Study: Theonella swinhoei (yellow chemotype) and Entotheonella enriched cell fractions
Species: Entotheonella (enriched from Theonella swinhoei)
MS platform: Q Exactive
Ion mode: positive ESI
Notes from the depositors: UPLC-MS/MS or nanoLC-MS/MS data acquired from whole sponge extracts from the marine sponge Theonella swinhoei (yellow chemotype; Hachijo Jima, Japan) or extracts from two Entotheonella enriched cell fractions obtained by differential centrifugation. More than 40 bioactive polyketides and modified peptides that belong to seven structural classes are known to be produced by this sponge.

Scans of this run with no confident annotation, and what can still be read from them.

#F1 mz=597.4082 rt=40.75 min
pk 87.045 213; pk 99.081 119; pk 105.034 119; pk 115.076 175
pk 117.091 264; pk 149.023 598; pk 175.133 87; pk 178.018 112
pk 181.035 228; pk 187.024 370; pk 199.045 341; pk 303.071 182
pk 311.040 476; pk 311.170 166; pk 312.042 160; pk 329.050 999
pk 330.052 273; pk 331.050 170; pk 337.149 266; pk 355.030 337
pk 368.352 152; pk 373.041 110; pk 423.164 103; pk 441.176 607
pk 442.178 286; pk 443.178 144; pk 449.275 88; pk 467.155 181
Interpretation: Small ions: 117.091 C6H13O2+, 115.076 C6H11O2+, 99.081 C6H11O+, 87.045 C4H7O2+.

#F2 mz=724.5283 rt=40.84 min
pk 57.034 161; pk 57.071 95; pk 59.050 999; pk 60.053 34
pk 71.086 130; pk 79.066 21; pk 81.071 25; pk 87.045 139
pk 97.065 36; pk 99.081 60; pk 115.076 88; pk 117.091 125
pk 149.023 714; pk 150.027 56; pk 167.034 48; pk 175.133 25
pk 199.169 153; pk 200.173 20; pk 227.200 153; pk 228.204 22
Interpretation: Small ions: 117.091 C6H13O2+, 115.076 C6H11O2+, 99.081 C6H11O+, 87.045 C4H7O2+, 71.086 C5H11+, 59.050 C3H7O+.

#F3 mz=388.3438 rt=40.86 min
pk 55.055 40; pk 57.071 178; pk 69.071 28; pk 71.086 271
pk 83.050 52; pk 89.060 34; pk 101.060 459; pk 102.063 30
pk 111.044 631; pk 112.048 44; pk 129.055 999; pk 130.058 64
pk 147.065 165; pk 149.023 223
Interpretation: Small ions: 129.055 C6H9O3+, 111.044 C6H7O2+, 101.060 C5H9O2+, 83.050 C5H7O+, 71.086 C5H11+.

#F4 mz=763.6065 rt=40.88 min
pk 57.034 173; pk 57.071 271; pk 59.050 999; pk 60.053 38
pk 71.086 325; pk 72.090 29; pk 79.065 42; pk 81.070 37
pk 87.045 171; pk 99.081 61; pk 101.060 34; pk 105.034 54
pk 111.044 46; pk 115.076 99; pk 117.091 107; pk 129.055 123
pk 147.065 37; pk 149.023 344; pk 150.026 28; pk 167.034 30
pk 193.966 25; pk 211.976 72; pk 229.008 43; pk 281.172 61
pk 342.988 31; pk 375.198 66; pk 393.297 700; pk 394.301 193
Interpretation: Small ions: 129.055 C6H9O3+, 117.091 C6H13O2+, 115.076 C6H11O2+, 99.081 C6H11O+, 87.045 C4H7O2+, 71.086 C5H11+, 59.050 C3H7O+.

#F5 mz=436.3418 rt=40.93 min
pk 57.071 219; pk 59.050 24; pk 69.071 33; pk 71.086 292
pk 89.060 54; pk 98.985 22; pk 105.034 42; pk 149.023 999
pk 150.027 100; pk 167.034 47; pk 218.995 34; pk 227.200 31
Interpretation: Small ions: 89.060 C4H9O2+, 71.086 C5H11+.

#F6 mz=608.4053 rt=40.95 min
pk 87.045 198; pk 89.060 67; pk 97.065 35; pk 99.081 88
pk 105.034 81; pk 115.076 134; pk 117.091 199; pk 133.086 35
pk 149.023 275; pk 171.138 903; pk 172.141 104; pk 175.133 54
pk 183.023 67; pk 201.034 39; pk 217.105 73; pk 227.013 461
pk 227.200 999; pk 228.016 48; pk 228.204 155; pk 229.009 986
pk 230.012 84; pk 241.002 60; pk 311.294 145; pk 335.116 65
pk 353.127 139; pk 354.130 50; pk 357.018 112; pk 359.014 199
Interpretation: Small ions: 117.091 C6H13O2+, 115.076 C6H11O2+, 99.081 C6H11O+, 89.060 C4H9O2+, 87.045 C4H7O2+.

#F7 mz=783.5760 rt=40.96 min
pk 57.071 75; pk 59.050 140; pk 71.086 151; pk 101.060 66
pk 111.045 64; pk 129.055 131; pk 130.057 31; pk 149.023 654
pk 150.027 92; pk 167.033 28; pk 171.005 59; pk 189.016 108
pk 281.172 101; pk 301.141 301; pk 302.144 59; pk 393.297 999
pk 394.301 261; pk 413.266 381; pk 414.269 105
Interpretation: Small ions: 111.045 C6H7O2+, 101.060 C5H9O2+, 71.086 C5H11+, 59.050 C3H7O+, 57.071 C4H9+.

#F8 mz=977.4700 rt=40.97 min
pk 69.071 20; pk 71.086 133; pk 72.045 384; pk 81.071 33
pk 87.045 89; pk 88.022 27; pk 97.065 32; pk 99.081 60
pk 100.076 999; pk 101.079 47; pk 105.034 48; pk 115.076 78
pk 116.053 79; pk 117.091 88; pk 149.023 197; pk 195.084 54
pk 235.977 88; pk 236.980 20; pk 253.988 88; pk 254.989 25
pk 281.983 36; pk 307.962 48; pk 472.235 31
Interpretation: Small ions: 117.091 C6H13O2+, 115.076 C6H11O2+, 100.076 C5H10NO+, 99.081 C6H11O+, 87.045 C4H7O2+, 72.045 C3H6NO+, 71.086 C5H11+.

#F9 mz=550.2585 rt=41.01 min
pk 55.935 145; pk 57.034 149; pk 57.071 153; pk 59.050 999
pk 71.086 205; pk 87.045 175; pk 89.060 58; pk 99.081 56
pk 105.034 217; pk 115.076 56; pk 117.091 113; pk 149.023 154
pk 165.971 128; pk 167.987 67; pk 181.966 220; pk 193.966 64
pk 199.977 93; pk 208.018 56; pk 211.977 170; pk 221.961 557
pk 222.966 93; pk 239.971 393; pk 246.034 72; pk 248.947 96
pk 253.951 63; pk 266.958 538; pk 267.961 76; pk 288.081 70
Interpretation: Small ions: 117.091 C6H13O2+, 115.076 C6H11O2+, 99.081 C6H11O+, 89.060 C4H9O2+, 87.045 C4H7O2+, 71.086 C5H11+, 59.050 C3H7O+.

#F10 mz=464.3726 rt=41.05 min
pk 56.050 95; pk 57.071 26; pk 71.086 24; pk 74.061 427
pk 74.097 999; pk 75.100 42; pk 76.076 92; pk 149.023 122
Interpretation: Small ions: 76.076 C3H10NO+, 74.097 C4H12N+, 74.061 C3H8NO+.

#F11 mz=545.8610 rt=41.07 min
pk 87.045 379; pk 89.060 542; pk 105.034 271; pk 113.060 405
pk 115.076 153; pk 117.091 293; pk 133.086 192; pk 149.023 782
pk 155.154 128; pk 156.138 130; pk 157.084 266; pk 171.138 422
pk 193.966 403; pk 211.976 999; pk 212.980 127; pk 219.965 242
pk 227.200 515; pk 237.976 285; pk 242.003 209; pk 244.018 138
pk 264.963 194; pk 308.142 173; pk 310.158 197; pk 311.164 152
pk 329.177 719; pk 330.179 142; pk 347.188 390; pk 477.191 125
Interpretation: Small ions: 155.154 C9H19N2+, 117.091 C6H13O2+, 115.076 C6H11O2+, 113.060 C6H9O2+, 89.060 C4H9O2+, 87.045 C4H7O2+. Commonly read as 89.060 (polyethylene glycol unit), though other structures fit.

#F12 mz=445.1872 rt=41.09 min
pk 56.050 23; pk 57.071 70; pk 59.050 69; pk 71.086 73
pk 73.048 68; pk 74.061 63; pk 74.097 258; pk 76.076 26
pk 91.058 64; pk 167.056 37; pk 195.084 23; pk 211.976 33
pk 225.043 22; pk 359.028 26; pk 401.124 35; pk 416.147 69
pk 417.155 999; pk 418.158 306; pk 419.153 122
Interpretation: Small ions: 74.097 C4H12N+, 74.061 C3H8NO+, 71.086 C5H11+, 59.050 C3H7O+, 57.071 C4H9+.

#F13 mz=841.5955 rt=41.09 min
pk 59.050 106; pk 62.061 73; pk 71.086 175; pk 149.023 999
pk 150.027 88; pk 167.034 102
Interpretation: Small ions: 71.086 C5H11+, 62.061 C2H8NO+, 59.050 C3H7O+.

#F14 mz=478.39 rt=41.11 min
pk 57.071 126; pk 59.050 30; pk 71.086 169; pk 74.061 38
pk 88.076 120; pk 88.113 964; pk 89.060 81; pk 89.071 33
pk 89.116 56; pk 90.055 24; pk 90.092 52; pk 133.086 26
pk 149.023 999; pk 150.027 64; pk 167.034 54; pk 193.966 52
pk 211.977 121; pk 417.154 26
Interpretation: Small ions: 90.092 C4H12NO+, 89.060 C4H9O2+, 88.113 C5H14N+, 88.076 C4H10NO+, 71.086 C5H11+, 57.071 C4H9+.

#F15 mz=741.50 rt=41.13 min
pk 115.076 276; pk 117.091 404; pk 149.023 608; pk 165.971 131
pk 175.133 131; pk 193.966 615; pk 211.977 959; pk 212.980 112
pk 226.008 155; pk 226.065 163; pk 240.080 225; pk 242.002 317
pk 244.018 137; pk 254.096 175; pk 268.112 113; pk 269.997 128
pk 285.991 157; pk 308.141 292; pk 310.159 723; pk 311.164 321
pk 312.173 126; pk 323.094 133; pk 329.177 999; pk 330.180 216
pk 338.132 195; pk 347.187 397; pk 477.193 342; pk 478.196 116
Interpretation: Small ions: 117.091 C6H13O2+, 115.076 C6H11O2+.

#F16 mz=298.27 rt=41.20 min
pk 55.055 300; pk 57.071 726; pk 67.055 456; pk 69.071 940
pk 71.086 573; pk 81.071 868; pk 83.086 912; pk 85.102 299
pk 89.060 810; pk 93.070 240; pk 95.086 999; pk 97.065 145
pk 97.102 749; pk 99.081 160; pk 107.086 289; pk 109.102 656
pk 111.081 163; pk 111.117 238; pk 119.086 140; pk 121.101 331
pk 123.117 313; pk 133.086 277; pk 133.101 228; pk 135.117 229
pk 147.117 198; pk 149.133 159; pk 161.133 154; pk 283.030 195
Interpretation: Small ions: 97.102 C7H13+, 97.065 C6H9O+, 95.086 C7H11+, 93.070 C7H9+, 89.060 C4H9O2+, 85.102 C6H13+, 83.086 C6H11+, 81.071 C6H9+, 71.086 C5H11+, 69.071 C5H9+, 67.055 C5H7+, 57.071 C4H9+. Commonly read as 89.060 (polyethylene glycol unit), though other structures fit.

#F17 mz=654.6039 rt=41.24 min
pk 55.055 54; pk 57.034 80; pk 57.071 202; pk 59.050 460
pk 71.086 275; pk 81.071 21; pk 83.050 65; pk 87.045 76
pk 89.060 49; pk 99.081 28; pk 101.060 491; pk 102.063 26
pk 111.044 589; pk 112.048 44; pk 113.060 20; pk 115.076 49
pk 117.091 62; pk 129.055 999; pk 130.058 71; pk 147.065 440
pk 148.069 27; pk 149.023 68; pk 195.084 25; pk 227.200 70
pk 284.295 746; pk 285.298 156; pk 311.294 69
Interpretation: Small ions: 129.055 C6H9O3+, 117.091 C6H13O2+, 111.044 C6H7O2+, 101.060 C5H9O2+, 87.045 C4H7O2+, 83.050 C5H7O+, 71.086 C5H11+, 59.050 C3H7O+, 57.071 C4H9+, 55.055 C4H7+.

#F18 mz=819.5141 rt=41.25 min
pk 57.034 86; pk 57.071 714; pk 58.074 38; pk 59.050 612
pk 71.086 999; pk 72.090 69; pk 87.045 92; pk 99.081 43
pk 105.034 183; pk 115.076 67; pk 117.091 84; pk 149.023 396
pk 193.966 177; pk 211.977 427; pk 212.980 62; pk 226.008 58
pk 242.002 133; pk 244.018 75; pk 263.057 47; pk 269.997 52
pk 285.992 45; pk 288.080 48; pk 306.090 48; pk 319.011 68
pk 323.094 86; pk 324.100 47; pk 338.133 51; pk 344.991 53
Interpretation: Small ions: 117.091 C6H13O2+, 115.076 C6H11O2+, 87.045 C4H7O2+, 71.086 C5H11+, 59.050 C3H7O+.

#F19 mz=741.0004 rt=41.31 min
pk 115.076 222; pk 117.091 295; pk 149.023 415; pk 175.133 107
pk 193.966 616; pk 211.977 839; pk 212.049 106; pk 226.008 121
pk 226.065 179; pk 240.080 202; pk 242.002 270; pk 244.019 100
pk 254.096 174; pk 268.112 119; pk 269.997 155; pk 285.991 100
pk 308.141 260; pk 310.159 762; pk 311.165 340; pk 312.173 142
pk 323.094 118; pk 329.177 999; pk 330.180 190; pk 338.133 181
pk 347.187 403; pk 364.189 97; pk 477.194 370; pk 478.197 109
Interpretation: Small ions: 117.091 C6H13O2+, 115.076 C6H11O2+.
